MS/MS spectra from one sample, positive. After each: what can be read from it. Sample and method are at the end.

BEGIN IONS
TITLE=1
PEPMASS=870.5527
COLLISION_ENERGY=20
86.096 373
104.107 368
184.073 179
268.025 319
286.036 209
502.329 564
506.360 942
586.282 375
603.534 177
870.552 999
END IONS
Tentative composition C46H81NO12P+.
Fragment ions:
- 86.096: C5H12N+
- 104.107: C5H14NO+
- 184.073: C5H15NO4P+
- 502.329: C26H49NO6P+
- 506.360: C26H53NO6P+
- 603.534: C39H71O4+
- 870.552: C46H81NO12P+ precursor

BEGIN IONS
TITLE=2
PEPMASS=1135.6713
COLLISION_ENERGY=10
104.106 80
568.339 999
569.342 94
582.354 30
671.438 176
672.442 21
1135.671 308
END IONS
The ion is C60H101N2O14P2+. Some main peaks are unassigned, so the spectrum may be mixed.

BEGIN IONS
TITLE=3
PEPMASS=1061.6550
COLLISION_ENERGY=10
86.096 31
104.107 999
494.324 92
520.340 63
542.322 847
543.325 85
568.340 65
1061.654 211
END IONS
Tentative composition C52H100N2NaO14P2+.
Fragment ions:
- 104.107: C5H14NO+
- 1061.654: C52H100N2NaO14P2+ precursor

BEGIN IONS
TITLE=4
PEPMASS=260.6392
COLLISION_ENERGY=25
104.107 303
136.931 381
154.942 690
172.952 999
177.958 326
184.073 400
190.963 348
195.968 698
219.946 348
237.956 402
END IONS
Likely inorganic or metal-containing ion.

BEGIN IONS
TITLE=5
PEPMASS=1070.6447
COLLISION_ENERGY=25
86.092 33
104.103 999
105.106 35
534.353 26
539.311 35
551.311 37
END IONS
The ion is C56H98NO14P2+. This ion alone may not settle the call. Some main peaks are unassigned, so the spectrum may be mixed.

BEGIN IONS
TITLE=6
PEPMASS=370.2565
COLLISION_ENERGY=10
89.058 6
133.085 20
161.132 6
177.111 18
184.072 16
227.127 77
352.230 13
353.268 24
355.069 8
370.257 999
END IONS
Tentative composition C20H36NO5+. The call may need more than this one scan.
Fragment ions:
- 161.132: C12H17+
- 184.072: C9H12O4+•
- 227.127: C12H19O4+
- 370.257: C20H36NO5+ precursor

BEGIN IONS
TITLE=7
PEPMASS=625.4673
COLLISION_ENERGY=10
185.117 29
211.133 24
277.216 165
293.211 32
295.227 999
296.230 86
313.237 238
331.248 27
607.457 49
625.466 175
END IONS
Tentative composition C36H65O8+.
Fragment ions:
- 277.216: C18H29O2+
- 295.227: C18H31O3+
- 313.237: C18H33O4+
- 607.457: C36H63O7+ loss of H2O
- 625.466: C36H65O8+ precursor

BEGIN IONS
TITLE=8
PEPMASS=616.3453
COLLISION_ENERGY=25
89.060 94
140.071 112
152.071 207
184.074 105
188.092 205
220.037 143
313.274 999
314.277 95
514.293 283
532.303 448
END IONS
Likely formula C27H54NO12P ([M+H]+, ion C27H55NO12P+). Likely class: Glycerophospholipids.
Fragment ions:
- 89.060: C4H9O2+
- 140.071: C7H10NO2+
- 152.071: C8H10NO2+
- 184.074: C5H15NO4P+
- 188.092: C8H14NO4+
- 220.037: C7H11NO5P+
- 313.274: C19H37O3+
- 514.293: C26H45NO7P+
- 532.303: C26H47NO8P+ loss of CH8O4
Candidates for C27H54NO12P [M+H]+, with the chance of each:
- CCCCCCCCCCCCCCCC(=O)OCC(O)COP(=O)(O)OCCNCC1(O)OCC(O)C(O)C1O 41%
- CCCCCCCCCCCCCCCC(=O)OC(CO)COP(=O)(O)OCCNCC1(O)OCC(O)C(O)C1O 13%
- other 46%

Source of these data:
Source given for the study: Homo sapiens
Project: Recurrent unidentified spectra of human plasma (consensus spectra)
